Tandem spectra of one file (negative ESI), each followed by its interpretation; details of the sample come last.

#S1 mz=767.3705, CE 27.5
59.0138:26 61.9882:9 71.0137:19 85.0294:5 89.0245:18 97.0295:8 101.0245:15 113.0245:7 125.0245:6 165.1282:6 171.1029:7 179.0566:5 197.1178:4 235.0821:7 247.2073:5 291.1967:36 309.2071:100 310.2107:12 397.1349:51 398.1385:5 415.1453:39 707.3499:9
Tentative composition C35H59O18-.

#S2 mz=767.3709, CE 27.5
59.0138:26[C2H3O2-] 61.9883:22 71.0138:21[C3H3O2-] 85.0294:5[C4H5O2-] 89.0245:18[C3H5O3-] 97.0297:9[C5H5O2-] 101.0244:15[C4H5O3-] 113.0244:7[C5H5O3-] 119.0348:4[C4H7O4-] 125.0243:6[C6H5O3-] 165.1278:4 171.1027:7[C9H15O3-] 197.1183:8[C11H17O3-] 235.0821:5 247.2061:4 291.1964:31 309.2072:100[C18H29O4-] 310.2106:9 397.1350:50 398.1370:4 415.1457:41 707.3464:9
Tentative composition C35H59O18-. Confidence 0.56.

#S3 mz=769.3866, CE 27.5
59.0138:57[C2H3O2-] 71.0139:45[C3H3O2-] 73.0294:10[C3H5O2-] 83.0141:6[C4H3O2-] 85.0295:18[C4H5O2-] 87.0088:5[C3H3O3-] 89.0245:18[C3H5O3-] 96.9603:7 101.0244:24[C4H5O3-] 113.0246:20[C5H5O3-] 119.0352:5[C4H7O4-] 173.0452:9[C7H9O5-] 191.0566:11[C7H11O6-] 359.2789:8 503.3222:8 521.3332:8[C26H49O10-] 665.3752:100 666.3801:18 683.3861:51[C32H59O15- (C3H2O3 lost)] 684.3893:9 725.3969:36[C34H61O16- (CO2 lost)] 726.3990:8
C35H61O18-; most likely C35H62O18 as [M-H]-. No structure assigned. Confidence 0.88.

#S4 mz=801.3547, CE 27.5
59.0138:100[C2H3O2-] 69.0345:4 71.0138:31[C3H3O2-] 73.0294:9[C3H5O2-] 85.0294:12[C4H5O2-] 89.0244:14[C3H5O3-] 95.0139:4[C5H3O2-] 96.9602:5 101.0244:15[C4H5O3-] 113.0245:27[C5H5O3-] 119.0350:5[C4H7O4-] 125.0243:4 143.0349:5[C6H7O4-] 161.0455:6[C6H9O5-] 179.1076:8[C11H15O2-] 255.1236:13[C13H19O5-] 593.3336:9[C32H49O10-] 611.3428:31 612.3469:5 629.3535:12 653.3528:6 671.3649:10[C34H55O13- (C4H2O5 lost)]
Tentative composition C38H57O18-. Confidence 0.61.

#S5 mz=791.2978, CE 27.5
59.0138:100[C2H3O2-] 71.0138:37[C3H3O2-] 73.0294:52[C3H5O2-] 83.0138:15[C4H3O2-] 85.0294:4[C4H5O2-] 89.0245:8[C3H5O3-] 96.9601:5 101.0244:46[C4H5O3-] 113.0245:15[C5H5O3-] 119.0349:6[C4H7O4-] 131.0349:5[C5H7O4-] 143.0349:6[C6H7O4-] 149.0455:13[C5H9O5-] 161.0454:22[C6H9O5-] 173.0461:2 191.0561:4[C7H11O6-] 203.0563:2 221.0665:12[C8H13O7-]
Tentative composition C35H51O20-. Confidence 0.65.

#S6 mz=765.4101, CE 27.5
63.9624:2 71.0138:8[C3H3O2-] 78.9859:7[CH3O2S-] 79.9573:14 80.9651:79[HO3S-] 87.0088:3 94.9809:21[CH3O3S-] 97.0295:2 101.0243:3 106.9812:3[C2H3O3S-] 122.9757:4[C2H3O4S-] 125.0246:3[C6H5O3-] 134.9760:5[C3H3O4S-] 148.9915:6[C4H5O4S-] 152.9863:6[C3H5O5S-] 164.9861:14[C4H5O5S-] 183.1390:3[C11H19O2-] 206.9969:3 225.0072:24[C6H9O7S-] 255.2325:3 509.1687:4 765.4089:100[C37H65O14S- precursor]
Tentative composition C37H65O14S-. Confidence 0.50.

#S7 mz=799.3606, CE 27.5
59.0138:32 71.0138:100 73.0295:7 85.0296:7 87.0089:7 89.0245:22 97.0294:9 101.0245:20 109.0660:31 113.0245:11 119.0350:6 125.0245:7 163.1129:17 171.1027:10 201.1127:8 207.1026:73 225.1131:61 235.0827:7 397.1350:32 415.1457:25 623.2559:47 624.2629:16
Low-mass fragments fit 171.1027 C9H15O3-, 163.1129 C11H15O-, 125.0245 C6H5O3-, 113.0245 C5H5O3-, 109.0660 C7H9O-, 101.0245 C4H5O3-, 97.0294 C5H5O2-, 89.0245 C3H5O3-, 87.0089 C3H3O3-, 85.0296 C4H5O2-, 73.0295 C3H5O2-, 71.0138 C3H3O2-, 59.0138 C2H3O2-. Commonly read as 89.0245 (lactate), though other structures fit.

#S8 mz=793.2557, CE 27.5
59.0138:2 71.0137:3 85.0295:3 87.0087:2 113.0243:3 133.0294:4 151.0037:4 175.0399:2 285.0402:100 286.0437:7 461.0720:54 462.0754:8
Tentative composition C37H45O19-.

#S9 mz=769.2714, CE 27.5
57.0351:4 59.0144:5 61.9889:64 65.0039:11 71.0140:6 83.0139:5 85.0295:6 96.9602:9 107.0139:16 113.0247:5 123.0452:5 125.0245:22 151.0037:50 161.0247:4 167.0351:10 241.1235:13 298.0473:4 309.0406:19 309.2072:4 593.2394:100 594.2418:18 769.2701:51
Neutral losses: C6H8O6 to 593.2394. Low-mass fragments fit 125.0245 C6H5O3-, 113.0247 C5H5O3-, 85.0295 C4H5O2-, 71.0140 C3H3O2-.

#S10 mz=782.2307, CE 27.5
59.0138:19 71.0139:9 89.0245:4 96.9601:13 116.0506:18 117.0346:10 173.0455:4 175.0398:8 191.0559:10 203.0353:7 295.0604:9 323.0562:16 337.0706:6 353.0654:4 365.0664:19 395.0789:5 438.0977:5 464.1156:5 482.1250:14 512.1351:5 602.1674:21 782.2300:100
Neutral losses: C6H12O6 to 602.1674. Low-mass fragments fit 117.0346 C8H5O-, 116.0506 C8H6N-, 89.0245 C3H5O3-, 71.0139 C3H3O2-, 59.0138 C2H3O2-. Commonly read as 89.0245 (lactate), though other structures fit.

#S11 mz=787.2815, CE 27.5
59.0138:100[C2H3O2-] 71.0138:45[C3H3O2-] 73.0295:59[C3H5O2-] 83.0139:19[C4H3O2-] 85.0295:8[C4H5O2-] 89.0245:11[C3H5O3-] 101.0245:62[C4H5O3-] 113.0245:20[C5H5O3-] 119.0351:8[C4H7O4-] 136.0166:12[C7H4O3-•] 143.0350:7[C6H7O4-] 145.0295:9[C9H5O2-] 149.0455:10[C5H9O5-] 151.0401:11[C8H7O3-] 161.0457:18[C6H9O5-] 162.0323:41[C9H6O3-•] 166.0271:13[C8H6O4-•] 177.0557:27[C10H9O3-] 181.0507:14[C9H9O4-] 191.0559:9[C7H11O6-] 387.1450:9[C21H23O7-] 547.1971:14
Tentative composition C39H47O17-. Confidence 0.77.

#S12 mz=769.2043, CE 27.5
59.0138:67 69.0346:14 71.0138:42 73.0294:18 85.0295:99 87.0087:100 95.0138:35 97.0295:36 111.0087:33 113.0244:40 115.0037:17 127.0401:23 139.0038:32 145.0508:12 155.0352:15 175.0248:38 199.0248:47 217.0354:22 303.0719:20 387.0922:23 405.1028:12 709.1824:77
Low-mass fragments fit 155.0352 C7H7O4-, 145.0508 C6H9O4-, 127.0401 C6H7O3-, 115.0037 C4H3O4-, 113.0244 C5H5O3-, 111.0087 C5H3O3-, 97.0295 C5H5O2-, 95.0138 C5H3O2-, 87.0087 C3H3O3-, 85.0295 C4H5O2-, 73.0294 C3H5O2-, 71.0138 C3H3O2-, 69.0346 C4H5O-, 59.0138 C2H3O2-. Commonly read as 113.0244 (hexuronic acid or hexose fragment), though other structures fit.

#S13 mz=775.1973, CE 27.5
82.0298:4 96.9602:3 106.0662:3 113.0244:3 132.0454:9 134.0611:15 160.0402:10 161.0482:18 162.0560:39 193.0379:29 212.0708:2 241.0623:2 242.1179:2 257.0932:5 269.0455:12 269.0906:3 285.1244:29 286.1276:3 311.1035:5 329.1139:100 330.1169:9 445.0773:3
Low-mass fragments fit 134.0611 C8H8NO-, 132.0454 C8H6NO-.

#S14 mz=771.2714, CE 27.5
59.0138:100[C2H3O2-] 71.0138:10[C3H3O2-] 73.0294:4 85.0295:5[C4H5O2-] 89.0244:3 101.0244:9[C4H5O3-] 113.0245:5[C5H5O3-] 161.0454:5[C6H9O5-] 269.1028:12 311.1136:8
C35H47O19-; most likely C34H46O17 as [M+HCOO]-. No structure assigned. Confidence 0.76.

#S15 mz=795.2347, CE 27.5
93.0346:3 111.0450:2 119.0502:52[C8H7O-] 120.0536:2 155.0349:2 163.0400:100[C9H7O3-] 164.0432:5 173.0456:4[C7H9O5-] 191.0560:16[C7H11O6-] 337.0926:45 338.0957:4 457.1243:2
C36H43O20-; most likely C36H44O20 as [M-H]-. No structure assigned. Confidence 0.85.

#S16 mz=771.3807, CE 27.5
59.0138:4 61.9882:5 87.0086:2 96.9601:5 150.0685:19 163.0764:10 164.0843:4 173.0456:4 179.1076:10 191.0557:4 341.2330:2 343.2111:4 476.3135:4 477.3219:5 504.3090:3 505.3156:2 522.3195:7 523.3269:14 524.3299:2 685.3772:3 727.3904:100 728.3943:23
Tentative composition C38H59O16-.

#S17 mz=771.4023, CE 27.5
59.0138:63[C2H3O2-] 71.0138:55[C3H3O2-] 73.0294:11[C3H5O2-] 83.0138:7[C4H3O2-] 85.0295:28[C4H5O2-] 89.0244:20[C3H5O3-] 93.0345:8[C6H5O-] 95.0140:7[C5H3O2-] 101.0245:25[C4H5O3-] 113.0246:27[C5H5O3-] 119.0351:8[C4H7O4-] 123.0454:19[C7H7O2-] 153.0559:18[C8H9O3-] 173.0455:20[C7H9O5-] 191.0562:9[C7H11O6-] 361.2960:8[C20H41O5-] 667.3901:100 668.3932:19 685.4011:51 686.4045:11 727.4112:54 728.4153:12
C35H63O18-; most likely C35H64O18 as [M-H]-. No structure assigned. Confidence 0.80.

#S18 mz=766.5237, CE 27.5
59.0138:37[C2H3O2-] 71.0139:22[C3H3O2-] 85.0296:3 89.0244:27[C3H5O3-] 101.0244:14[C4H5O3-] 113.0244:13[C5H5O3-] 119.0350:18[C4H7O4-] 143.0345:3 161.0451:4 179.0561:17[C6H11O6-] 225.2222:13[C15H29O-] 234.7675:2 246.0008:2 253.2174:2 271.2273:5 326.2698:31 327.2720:2 550.4835:6 568.4929:5 730.5466:100 731.5515:28 766.5249:21[C40H77ClNO10- precursor]
Composition C40H77ClNO10-; not identified further. Confidence 0.93.

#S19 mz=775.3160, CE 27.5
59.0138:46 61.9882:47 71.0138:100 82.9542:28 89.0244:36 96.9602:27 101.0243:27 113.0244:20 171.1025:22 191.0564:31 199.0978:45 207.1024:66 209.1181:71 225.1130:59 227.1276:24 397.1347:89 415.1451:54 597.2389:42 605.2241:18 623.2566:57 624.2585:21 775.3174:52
Low-mass fragments fit 113.0244 C5H5O3-, 101.0243 C4H5O3-, 89.0244 C3H5O3-, 71.0138 C3H3O2-, 59.0138 C2H3O2-. Commonly read as 113.0244 (hexuronic acid or hexose fragment), 89.0244 (lactate), though other structures fit.

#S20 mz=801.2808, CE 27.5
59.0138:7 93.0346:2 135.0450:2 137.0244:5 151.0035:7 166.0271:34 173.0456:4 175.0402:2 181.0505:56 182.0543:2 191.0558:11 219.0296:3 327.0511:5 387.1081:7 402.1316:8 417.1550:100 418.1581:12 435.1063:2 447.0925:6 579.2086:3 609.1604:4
Composition C36H49O20-; not identified further.

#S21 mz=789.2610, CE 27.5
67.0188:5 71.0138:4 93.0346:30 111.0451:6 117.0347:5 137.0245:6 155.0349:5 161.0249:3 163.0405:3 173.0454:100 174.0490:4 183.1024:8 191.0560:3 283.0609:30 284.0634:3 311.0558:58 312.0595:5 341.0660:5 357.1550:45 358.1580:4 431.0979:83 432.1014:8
Tentative composition C38H45O18-.

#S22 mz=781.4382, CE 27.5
59.0139:15[C2H3O2-] 71.0138:6[C3H3O2-] 80.9652:18 97.0297:8[C5H5O2-] 99.0087:10[C4H3O3-] 101.0246:4 163.1131:7[C11H15O-] 164.9864:4 181.1237:16[C11H17O2-] 207.1027:51[C12H15O3-] 225.0079:7 225.1133:100[C12H17O4-] 226.1171:5 243.1235:10 253.0936:4 277.2173:95[C18H29O2-] 278.2206:7 443.1909:4 461.2030:45[C21H33O11-] 462.2067:6 721.4165:30 722.4229:7
Tentative composition C41H65O14-. Confidence 0.58.

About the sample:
Source given for the study: Broussonetia papyrifera
MS platform: Q Exactive
Title: Reference metabolome of Broussonetia papyrifera, several tissues, redundant spectra removed
